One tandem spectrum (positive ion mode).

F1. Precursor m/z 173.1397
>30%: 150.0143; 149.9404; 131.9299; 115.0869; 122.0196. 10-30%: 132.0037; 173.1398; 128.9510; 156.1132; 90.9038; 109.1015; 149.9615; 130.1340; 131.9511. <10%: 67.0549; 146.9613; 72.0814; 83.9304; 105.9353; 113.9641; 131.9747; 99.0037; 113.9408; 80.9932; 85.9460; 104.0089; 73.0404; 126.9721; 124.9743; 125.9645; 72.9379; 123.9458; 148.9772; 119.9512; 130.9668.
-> Ion formula C7H17N4O+; adduct and structure open. This scan alone may not settle the call. Some main peaks are unassigned, so the spectrum may be mixed. It comes off at 194 s.

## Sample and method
MS platform: Q Exactive
Run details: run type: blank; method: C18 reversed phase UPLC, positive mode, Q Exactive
Study: Massive Cotton pos gutcontent faeces
MassIVE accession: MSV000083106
